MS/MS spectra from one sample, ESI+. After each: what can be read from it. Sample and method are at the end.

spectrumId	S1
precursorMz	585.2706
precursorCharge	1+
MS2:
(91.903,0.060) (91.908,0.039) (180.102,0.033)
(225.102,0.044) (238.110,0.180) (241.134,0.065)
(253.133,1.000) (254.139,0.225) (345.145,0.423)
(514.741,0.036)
C33H37N4O6+; most likely C33H36N4O6 as [M+H]+. No structure assigned. Confidence 0.92. RT 334 s.
Structure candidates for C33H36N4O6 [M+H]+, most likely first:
C=CC1=C(C)C(=Cc2[nH]c(Cc3[nH]c(C=C4NC(=O)C(C)=C4CCC(=O)O)c(CCC(=O)O)c3C)c(C)c2C=C)NC1=O (0.14)
C=CC1=C(C)C(=O)NC1=Cc1[nH]c(Cc2[nH]c(C=C3NC(=O)C(C)=C3CCC(=O)O)c(CCC(=O)O)c2C)c(C=C)c1C (0.07)
C=C=c1c(C)c(O)[nH]c1=Cc1[nH]c(Cc2[nH]c(C=c3[nH]c(O)c(C)c3=CCC(=O)O)c(CCC(=O)O)c2C)c(C)c1C=C (0.04)
not listed (0.75)
Peak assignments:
238.110: C15H14N2O+•
241.134: C15H17N2O+
253.133: C16H17N2O+
345.145: C18H21N2O5+

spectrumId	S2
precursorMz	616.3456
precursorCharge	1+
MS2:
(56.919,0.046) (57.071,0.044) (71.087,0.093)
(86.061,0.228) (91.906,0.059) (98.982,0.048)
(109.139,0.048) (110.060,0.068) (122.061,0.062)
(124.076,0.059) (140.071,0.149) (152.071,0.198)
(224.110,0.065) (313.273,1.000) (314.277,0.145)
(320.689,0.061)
Composition C27H55NO12P+; not identified further. RT 360 s.

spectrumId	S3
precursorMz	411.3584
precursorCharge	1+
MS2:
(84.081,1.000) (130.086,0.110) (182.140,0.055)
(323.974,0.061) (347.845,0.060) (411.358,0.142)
A weak lead: FA 18:1 amide of lysine, C24H46N2O3, [M+H]+. Confidence 0.51. RT 377 s.
Peak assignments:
84.081: C5H10N+
130.086: C6H12NO2+
411.358: C24H47N2O3+ (precursor)

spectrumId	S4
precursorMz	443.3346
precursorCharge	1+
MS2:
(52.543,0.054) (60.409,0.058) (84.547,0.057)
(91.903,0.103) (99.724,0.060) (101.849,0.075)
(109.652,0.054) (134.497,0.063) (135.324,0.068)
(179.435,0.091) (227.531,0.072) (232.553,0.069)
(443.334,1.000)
Composition C23H48NaO6+; not identified further. This ion alone may not settle the call. RT 443 s.

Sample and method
Organism: Rattus norvegicus
Mass spectrometer: Q Exactive
Sleep: sleep deprivation
Treatment: control diet
Extract: methanol-water methanol-water (4:1)
Material: blood plasma
Strain: Sprague Dawley
Method: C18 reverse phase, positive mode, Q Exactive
Latitude and longitude as deposited: 42.06 N, 87.67 W
Time: time point 4
Project: ONR Primary - Stool and Plasma
